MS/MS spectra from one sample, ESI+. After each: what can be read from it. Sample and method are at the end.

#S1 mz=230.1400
230.140 100 C12H16N5+ (precursor)
124.086 71 C6H10N3+
107.061 33 C6H7N2+
149.083 31 C7H9N4+
118.967 28
148.088 25 C8H10N3+
84.960 22
112.900 16
192.912 13
158.927 10
117.960 9
128.964 9
150.955 8
129.971 8
146.906 8
101.964 8
134.964 8
119.972 7
156.891 6
131.970 6
100.957 6
116.955 6
Annotation: Best ion formula, uncertain: C12H16N5+. Retention time: 12.3 min.

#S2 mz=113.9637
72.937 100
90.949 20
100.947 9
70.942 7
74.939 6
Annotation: Reads as inorganic or metal-containing ion. Retention time: 12.3 min.

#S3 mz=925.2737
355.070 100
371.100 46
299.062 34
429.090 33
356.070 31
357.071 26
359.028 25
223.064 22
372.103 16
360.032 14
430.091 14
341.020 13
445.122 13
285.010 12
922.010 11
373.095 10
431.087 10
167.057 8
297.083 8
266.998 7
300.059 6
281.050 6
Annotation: Reads as siloxane background ion. Retention time: 10.9 min.

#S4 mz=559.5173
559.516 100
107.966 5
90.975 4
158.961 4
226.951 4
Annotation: Reads as inorganic or metal-containing ion. Retention time: 12.1 min.

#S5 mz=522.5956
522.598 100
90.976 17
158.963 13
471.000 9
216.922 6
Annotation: Reads as inorganic or metal-containing ion. Retention time: 12.0 min.

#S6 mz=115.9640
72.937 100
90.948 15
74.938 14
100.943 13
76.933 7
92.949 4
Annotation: Reads as inorganic or metal-containing ion. Retention time: 12.3 min.

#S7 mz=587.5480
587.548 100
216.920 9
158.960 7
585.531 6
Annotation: Reads as inorganic or metal-containing ion. This scan alone may not settle the call. Retention time: 11.8 min.

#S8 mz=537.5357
282.279 100 C18H36NO+
299.305 22 C18H39N2O+
283.283 21
281.295 15 C18H37N2+
300.309 4
537.535 3 C34H69N2O2+ (precursor)
Annotation: Tentatively N-[2-(hexadecanoylamino)ethyl]hexadecanamide, CCCCCCCCCCCCCCCC(=O)NCCNC(=O)CCCCCCCCCCCCCCC or a related isomer (C34H68N2O2, [M+H]+). Retention time: 11.5 min.
Possible structures for C34H68N2O2 [M+H]+ (probability): N-[2-(hexadecanoylamino)ethyl]hexadecanamide, CCCCCCCCCCCCCCCC(=O)NCCNC(=O)CCCCCCCCCCCCCCC, p=68%; something else, p=32%

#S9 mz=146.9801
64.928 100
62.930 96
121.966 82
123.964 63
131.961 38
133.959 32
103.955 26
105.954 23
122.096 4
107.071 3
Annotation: Reads as inorganic or metal-containing ion. Retention time: 12.2 min.

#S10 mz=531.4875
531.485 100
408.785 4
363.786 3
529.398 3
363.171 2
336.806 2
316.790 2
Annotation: Composition C32H64N2NaO2+; not identified further. Another ion of the same compound would help confirm this. Retention time: 10.7 min.

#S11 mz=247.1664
124.086 100 C6H10N3+
148.088 38 C8H10N3+
125.090 9
107.059 6
165.113 6 C8H13N4+
189.110 6
83.058 4
149.079 4
228.233 3
Annotation: Composition C12H19N6+; not identified further. This scan alone may not settle the call. Retention time: 12.1 min.

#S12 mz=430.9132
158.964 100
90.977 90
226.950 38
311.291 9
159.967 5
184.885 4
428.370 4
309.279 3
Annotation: Probably not a sample metabolite as such: salt cluster ion, C6H6O12Na7+. Retention time: 12.2 min.

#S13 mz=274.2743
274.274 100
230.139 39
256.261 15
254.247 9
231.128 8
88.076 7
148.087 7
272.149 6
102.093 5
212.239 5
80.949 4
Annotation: Composition C16H36NO2+; not identified further. Retention time: 12.1 min.

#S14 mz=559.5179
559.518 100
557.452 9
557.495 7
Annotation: Reads as inorganic or metal-containing ion. This scan alone may not settle the call. Retention time: 11.1 min.

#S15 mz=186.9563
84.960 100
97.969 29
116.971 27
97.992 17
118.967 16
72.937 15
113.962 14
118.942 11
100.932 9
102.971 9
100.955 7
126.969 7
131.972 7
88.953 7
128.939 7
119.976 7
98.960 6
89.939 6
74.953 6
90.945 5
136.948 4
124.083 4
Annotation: Reads as inorganic or metal-containing ion. Retention time: 12.4 min.

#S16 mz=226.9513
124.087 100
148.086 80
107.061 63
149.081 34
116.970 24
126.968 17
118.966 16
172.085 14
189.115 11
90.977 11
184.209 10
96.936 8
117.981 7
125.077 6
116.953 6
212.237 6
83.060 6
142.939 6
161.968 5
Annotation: Reads as inorganic or metal-containing ion. This scan alone may not settle the call. Retention time: 12.2 min.

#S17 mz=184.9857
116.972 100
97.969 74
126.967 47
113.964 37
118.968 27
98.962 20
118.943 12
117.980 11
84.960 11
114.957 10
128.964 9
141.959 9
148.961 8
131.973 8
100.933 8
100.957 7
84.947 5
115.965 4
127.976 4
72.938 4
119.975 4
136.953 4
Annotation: Reads as inorganic or metal-containing ion. Retention time: 12.3 min.

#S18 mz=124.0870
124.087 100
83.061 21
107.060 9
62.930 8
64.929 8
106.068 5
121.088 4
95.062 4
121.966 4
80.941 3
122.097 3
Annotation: Composition C6H10N3+; not identified further. Retention time: 12.2 min.

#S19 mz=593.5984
310.311 100 C20H40NO+
311.314 25
327.338 23 C20H43N2O+
309.325 16 C20H41N2+
593.594 8 C38H77N2O2+ (precursor)
328.340 5
Annotation: Best ion formula, uncertain: C38H77N2O2+. This spectrum alone may not be enough to confirm it. Retention time: 12.1 min.
Possible structures for C38H76N2O2 [M+H]+ (probability): CCCCCCCCCCCCCCCCCC(=O)NCCNC(=O)CCCCCCCCCCCCCCCCC, p=52%; N-(2-aminoethyl)-N-octadecanoyloctadecanamide, CCCCCCCCCCCCCCCCCC(=O)N(CCN)C(=O)CCCCCCCCCCCCCCCCC, p=3%; something else, p=45%

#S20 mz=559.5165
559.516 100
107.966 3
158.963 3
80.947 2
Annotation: Reads as inorganic or metal-containing ion. This scan alone may not settle the call. Retention time: 11.5 min.

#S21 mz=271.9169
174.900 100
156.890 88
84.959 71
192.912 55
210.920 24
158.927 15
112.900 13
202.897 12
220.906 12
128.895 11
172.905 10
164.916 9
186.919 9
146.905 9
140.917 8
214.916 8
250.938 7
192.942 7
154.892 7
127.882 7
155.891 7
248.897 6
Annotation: Reads as inorganic or metal-containing ion. Retention time: 12.4 min.

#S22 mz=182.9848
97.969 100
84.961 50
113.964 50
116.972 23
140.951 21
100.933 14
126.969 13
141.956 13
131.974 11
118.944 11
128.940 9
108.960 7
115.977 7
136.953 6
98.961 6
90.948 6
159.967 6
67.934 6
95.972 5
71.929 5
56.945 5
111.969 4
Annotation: Reads as inorganic or metal-containing ion. Retention time: 12.4 min.

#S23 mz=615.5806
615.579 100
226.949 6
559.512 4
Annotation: Reads as inorganic or metal-containing ion. This scan alone may not settle the call. Retention time: 11.9 min.

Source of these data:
Organism or sample type: Acinonyx jubatus
Mass spectrometer: maXis
Sample metadata: health: healthy; material: feces
Data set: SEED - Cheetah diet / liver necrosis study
Keywords: cheetah, liver, diet, food, fecal
